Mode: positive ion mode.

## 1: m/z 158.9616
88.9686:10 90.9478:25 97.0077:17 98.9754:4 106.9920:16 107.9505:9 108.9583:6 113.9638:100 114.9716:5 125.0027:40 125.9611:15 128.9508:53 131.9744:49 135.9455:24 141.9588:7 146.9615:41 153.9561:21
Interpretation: Reads as inorganic or metal-containing ion. Confidence 0.80. RT 0.8 min.

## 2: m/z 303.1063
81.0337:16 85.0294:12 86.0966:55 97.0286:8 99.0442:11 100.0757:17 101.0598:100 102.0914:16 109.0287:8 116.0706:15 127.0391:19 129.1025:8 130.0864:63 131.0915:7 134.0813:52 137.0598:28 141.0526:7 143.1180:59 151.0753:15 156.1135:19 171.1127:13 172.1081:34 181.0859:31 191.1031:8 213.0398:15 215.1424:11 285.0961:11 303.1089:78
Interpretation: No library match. Formula candidates: C12H16N4NaO4+ 0.09. Precursor loses H2O to 285.0961. Low-mass fragments fit 134.0813 C5H12NO3+, 129.1025 C6H13N2O+, 116.0706 C5H10NO2+, 109.0287 C6H5O2+, 97.0286 C5H5O2+, 86.0966 C5H12N+, 85.0294 C4H5O2+, 81.0337 C5H5O+. Possible markers: 86.0966 (leucine or isoleucine immonium). RT 0.7 min.

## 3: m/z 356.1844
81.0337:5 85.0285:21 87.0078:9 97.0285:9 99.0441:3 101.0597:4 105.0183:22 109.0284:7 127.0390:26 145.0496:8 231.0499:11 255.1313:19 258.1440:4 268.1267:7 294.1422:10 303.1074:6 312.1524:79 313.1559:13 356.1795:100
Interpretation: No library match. No confident formula. Low-mass fragments fit 105.0183 C3H5O4+, 87.0078 C3H3O3+, 85.0285 C4H5O2+, 81.0337 C5H5O+. RT 0.7 min.

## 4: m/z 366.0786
84.0453:2[C4H6NO+] 85.0294:1[C4H5O2+] 86.0965:2[C5H12N+] 136.0774:2 144.0656:5[C6H10NO3+] 161.0943:3[C9H14NaO+] 185.0422:15[C6H10NaO5+ (loss of C8H7NO4)] 186.0163:2[C8H5NNaO3+ (loss of C6H12O6)] 186.0479:1 188.0732:1 203.0527:16[C6H12NaO6+ (loss of C8H5NO3)] 204.0270:17[C8H7NNaO4+ (loss of C6H10O5)] 204.0589:2 205.0304:2 206.0481:1 252.0765:1 281.1501:2 311.1596:3 312.1679:1 366.0786:100[C14H17NNaO9+ precursor]
Interpretation: Likely formula C14H17NO9 ([M+Na]+, ion C14H17NNaO9+). A better scan would help confirm this. Confidence 0.89. RT 0.8 min.

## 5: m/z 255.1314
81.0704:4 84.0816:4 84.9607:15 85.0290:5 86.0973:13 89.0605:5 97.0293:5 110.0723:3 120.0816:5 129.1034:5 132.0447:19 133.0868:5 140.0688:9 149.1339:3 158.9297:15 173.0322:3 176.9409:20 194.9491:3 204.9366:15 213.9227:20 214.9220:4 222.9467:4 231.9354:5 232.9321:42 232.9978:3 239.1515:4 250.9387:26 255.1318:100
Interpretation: Best ion formula, uncertain: C10H20N2NaO4+. Another ion of the same compound would help confirm this. Some main peaks are unassigned, so the spectrum may be mixed. RT 0.8 min.

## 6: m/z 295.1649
86.0966:100[C5H12N+] 87.0999:6 107.0492:6[C7H7O+ (loss of C8H16N2O3)] 136.0758:13[C8H10NO+ (loss of C7H13NO3)] 162.0916:5[C10H12NO+ (loss of C5H11NO3)] 190.0862:5[C11H12NO2+ (loss of C4H11NO2)] 295.1649:88[C15H23N2O4+ precursor]
Interpretation: Tentatively Ile-Tyr, CCC(C)C(N)C(=O)NC(Cc1ccc(O)cc1)C(=O)O or a related isomer (C15H22N2O4, [M+H]+). Class: Carboxylic acids and derivatives. Confidence 0.53. RT 0.7 min.
Chance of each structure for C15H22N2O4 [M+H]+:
  H-Leu-Tyr-OH, CC(C)CC(N)C(=O)NC(Cc1ccc(O)cc1)C(=O)O (0.15)
  Ile-Tyr, CCC(C)C(N)C(=O)NC(Cc1ccc(O)cc1)C(=O)O (0.05)
  not listed (0.80)

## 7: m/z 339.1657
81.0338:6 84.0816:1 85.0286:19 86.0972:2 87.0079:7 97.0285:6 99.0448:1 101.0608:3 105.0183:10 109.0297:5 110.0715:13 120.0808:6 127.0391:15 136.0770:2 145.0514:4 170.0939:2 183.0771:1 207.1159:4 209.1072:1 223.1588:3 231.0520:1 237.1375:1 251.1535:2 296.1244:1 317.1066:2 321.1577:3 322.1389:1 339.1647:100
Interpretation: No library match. Formula candidates: C15H23N4O5+ 0.66. The first would be C15H22N4O5 as [M+H]+. Assuming C15H23N4O5+: assigned ions: 322.1389 C15H20N3O5+, 321.1577 C15H21N4O4+, 296.1244 C13H18N3O5+, 209.1072 C14H13N2+, 183.0771 C8H11N2O3+, 145.0514 C7H5N4+, 127.0391 C6H7O3+, 120.0808 C8H10N+, 110.0715 C5H8N3+, 105.0183 C3H5O4+, 101.0608 C5H9O2+, 99.0448 C5H7O2+, 97.0285 C5H5O2+, 87.0079 C3H3O3+, 86.0972 C5H12N+, 85.0286 C4H5O2+, 84.0816 C5H10N+, 81.0338 C5H5O+. RT 0.6 min.

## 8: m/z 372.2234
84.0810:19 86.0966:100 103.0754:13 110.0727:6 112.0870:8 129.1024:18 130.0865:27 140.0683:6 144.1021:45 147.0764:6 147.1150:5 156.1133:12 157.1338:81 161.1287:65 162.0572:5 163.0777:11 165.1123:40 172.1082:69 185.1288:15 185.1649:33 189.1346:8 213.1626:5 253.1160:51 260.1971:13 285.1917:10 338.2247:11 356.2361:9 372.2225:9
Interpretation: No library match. No confident formula. Low-mass fragments fit 157.1338 C8H17N2O+, 147.0764 C5H11N2O3+, 130.0865 C6H12NO2+, 86.0966 C5H12N+, 84.0810 C5H10N+. Possible markers: 86.0966 (leucine or isoleucine immonium), 84.0810 (lysine or pipecolate immonium). RT 0.6 min.

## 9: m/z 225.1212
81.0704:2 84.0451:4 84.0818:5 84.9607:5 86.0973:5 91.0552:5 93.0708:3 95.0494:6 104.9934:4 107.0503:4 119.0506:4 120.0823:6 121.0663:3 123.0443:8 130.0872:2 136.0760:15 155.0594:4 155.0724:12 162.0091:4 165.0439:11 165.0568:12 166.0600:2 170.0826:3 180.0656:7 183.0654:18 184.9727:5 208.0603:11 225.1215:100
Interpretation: Ion formula C9H18N2NaO3+; adduct and structure open. Another ion of the same compound would help confirm this. RT 0.8 min.

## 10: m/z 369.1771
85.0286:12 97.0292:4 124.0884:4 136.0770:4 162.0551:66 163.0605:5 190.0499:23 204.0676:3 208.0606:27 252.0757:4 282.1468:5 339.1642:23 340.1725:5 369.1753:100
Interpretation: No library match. No confident formula. Low-mass fragments fit 97.0292 C5H5O2+, 85.0286 C4H5O2+. RT 0.8 min.

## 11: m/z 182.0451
113.9638:44 131.9744:19 136.0395:87[C7H6NO2+ (loss of CH2O2)] 137.0430:7 141.9588:8 159.9693:10 164.0344:100[C8H6NO3+ (loss of H2O)] 165.0379:11 182.0450:5[C8H8NO4+ precursor]
Interpretation: [M+H]+ of C8H7NO4; probably DIBOA, O=C1C(O)Oc2ccccc2N1O or a near isomer. Confidence 0.76. RT 0.8 min.
Chance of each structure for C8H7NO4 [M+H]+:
  DIBOA, O=C1C(O)Oc2ccccc2N1O (0.47)
  O=C1Nc2ccc(O)cc2OC1O (0.04)
  not listed (0.49)

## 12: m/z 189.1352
86.0966:29[C5H12N+ (loss of C2H5N3O2)] 105.9630:4 112.0870:10[C5H10N3+ (loss of C2H7NO2)] 120.0809:6 130.0864:100[C6H12NO2+ (loss of CH5N3)] 131.0898:8 132.1020:8[C6H14NO2+ (loss of CH3N3)] 139.9823:7 143.1180:14 167.9772:12 172.1082:34[C7H14N3O2+ (loss of NH3)] 189.1348:89[C7H17N4O2+ precursor]
Interpretation: Likely formula C7H16N4O2 ([M+H]+, ion C7H17N4O2+). Confidence 0.87. RT 0.6 min.

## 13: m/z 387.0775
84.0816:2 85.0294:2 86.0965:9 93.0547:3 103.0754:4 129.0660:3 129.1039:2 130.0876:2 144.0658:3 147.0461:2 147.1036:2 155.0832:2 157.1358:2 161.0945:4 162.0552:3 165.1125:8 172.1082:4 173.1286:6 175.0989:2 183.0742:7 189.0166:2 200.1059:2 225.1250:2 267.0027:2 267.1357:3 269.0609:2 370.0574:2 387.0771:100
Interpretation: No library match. No confident formula. Low-mass fragments fit 144.0658 C6H10NO3+, 129.0660 C5H9N2O2+, 93.0547 C3H9O3+, 86.0965 C5H12N+, 85.0294 C4H5O2+, 84.0816 C5H10N+. Possible markers: 86.0965 (leucine or isoleucine immonium), 84.0816 (lysine or pipecolate immonium). RT 0.7 min.

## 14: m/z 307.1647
84.0809:3[C5H10N+] 128.1070:1[C7H14NO+ (loss of C9H9NO3)] 216.1022:2[C13H14NO2+ (loss of C3H9NO2)] 261.1596:26[C15H21N2O2+ (loss of CH2O2)] 262.1628:6 307.1647:100[C16H23N2O4+ precursor]
Interpretation: Best ion formula, uncertain: C16H23N2O4+. A better scan would help confirm this. Confidence 0.62. RT 0.7 min.

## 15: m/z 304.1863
84.0819:8 85.0286:15[C4H5O2+] 86.0966:52[C5H12N+] 97.1013:10[C7H13+] 98.9763:10 101.0712:15[C4H9N2O+] 107.0856:28[C8H11+ (loss of C5H15N3O5)] 114.0929:9 120.0670:8 125.0962:45[C8H13O+ (loss of C5H13N3O4)] 126.0915:22[C7H12NO+ (loss of C6H14N2O4)] 128.1071:11[C7H14NO+ (loss of C6H12N2O4)] 129.1037:9 143.1068:48[C8H15O2+ (loss of C5H11N3O3)] 157.1338:40[C8H17N2O+ (loss of C5H9NO4)] 158.9973:12 159.1130:72[C7H15N2O2+ (loss of C6H11NO3)] 162.9937:8 173.1286:100[C8H17N2O2+ (loss of C5H9NO3)] 174.1321:11 177.0100:7 187.1107:14[C11H13N3+•] 201.1234:23[C9H17N2O3+ (loss of C4H9NO2)] 205.0052:8 245.1332:11 285.1807:24 286.1837:11 304.1831:10
Interpretation: Likely formula C13H25N3O5 ([M+H]+, ion C13H26N3O5+). A better scan would help confirm this. Confidence 0.73. RT 0.9 min.

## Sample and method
Species: Zea mays with Bacillus subtilis
Instrument: Q-Exactive
Preparation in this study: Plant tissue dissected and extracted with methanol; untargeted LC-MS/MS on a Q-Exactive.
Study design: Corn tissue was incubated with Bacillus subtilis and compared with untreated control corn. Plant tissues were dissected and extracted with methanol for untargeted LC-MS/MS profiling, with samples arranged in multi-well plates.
Extract: methanol
Material: corn plant tissue
Treatment: Bacillus subtilis inoculation
Project: Corn-Bacillus Interaction V
Repository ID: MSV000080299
